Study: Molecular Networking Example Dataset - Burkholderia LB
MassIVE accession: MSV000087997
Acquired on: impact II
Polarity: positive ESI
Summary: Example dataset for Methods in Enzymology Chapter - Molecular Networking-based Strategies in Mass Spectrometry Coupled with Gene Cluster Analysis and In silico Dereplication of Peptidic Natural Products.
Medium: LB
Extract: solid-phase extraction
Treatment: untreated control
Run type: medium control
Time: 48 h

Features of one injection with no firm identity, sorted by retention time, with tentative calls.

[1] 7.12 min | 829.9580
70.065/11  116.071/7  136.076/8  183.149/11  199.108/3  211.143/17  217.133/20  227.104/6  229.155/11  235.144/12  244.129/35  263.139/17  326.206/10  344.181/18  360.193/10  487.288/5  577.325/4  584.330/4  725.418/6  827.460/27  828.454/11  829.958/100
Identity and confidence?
Fragments with one fitting formula: 136.076 C8H10NO+, 116.071 C5H10NO2+, 70.065 C4H8N+. Often a marker: 136.076 (tyrosine immonium), 70.065 (proline immonium); isomers are possible.

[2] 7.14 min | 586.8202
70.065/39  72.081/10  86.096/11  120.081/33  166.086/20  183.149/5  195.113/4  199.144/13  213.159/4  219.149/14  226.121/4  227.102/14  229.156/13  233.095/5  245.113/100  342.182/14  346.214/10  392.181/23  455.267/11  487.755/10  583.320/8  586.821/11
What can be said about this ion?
Fragments with one fitting formula: 120.081 C8H10N+, 86.096 C5H12N+, 72.081 C4H10N+, 70.065 C4H8N+. Often a marker: 120.081 (phenylalanine immonium), 70.065 (proline immonium); isomers are possible.

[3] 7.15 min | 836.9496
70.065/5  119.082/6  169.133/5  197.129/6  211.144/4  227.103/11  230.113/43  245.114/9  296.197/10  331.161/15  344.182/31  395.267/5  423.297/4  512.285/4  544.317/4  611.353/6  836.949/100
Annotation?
Fragments with one fitting formula: 169.133 C9H17N2O+, 70.065 C4H8N+.

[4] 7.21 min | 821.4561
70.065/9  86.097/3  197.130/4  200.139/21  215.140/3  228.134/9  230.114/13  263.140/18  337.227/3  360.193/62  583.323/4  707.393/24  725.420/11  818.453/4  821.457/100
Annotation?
Fragments with one fitting formula: 86.097 C5H12N+, 70.065 C4H8N+.

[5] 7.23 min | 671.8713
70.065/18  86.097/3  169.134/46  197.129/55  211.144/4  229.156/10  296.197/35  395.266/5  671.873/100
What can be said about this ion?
Fragments with one fitting formula: 169.134 C9H17N2O+, 70.065 C4H8N+. Often a marker: 70.065 (proline immonium); isomers are possible.

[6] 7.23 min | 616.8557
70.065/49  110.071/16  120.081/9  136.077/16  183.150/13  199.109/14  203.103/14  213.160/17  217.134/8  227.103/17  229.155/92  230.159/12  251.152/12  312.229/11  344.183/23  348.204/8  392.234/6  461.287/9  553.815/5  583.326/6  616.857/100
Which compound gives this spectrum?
Fragments with one fitting formula: 120.081 C8H10N+, 110.071 C5H8N3+, 70.065 C4H8N+. Often a marker: 110.071 (histidine immonium), 70.065 (proline immonium); isomers are possible.

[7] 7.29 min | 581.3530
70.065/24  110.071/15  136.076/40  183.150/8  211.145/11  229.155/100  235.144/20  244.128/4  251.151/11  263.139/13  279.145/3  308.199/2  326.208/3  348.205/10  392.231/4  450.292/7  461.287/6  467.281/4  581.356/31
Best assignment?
Fragments with one fitting formula: 136.076 C8H10NO+, 110.071 C5H8N3+, 70.065 C4H8N+. Often a marker: 136.076 (tyrosine immonium), 110.071 (histidine immonium), 70.065 (proline immonium); isomers are possible.

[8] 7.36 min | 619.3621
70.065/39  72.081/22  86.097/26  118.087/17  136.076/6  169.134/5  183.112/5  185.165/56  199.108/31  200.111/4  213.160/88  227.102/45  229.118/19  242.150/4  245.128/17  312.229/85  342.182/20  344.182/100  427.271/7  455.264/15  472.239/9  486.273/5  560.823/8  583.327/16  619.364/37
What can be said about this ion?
Fragments with one fitting formula: 136.076 C8H10NO+, 118.087 C5H12NO2+, 72.081 C4H10N+, 70.065 C4H8N+. Often a marker: 70.065 (proline immonium); isomers are possible.
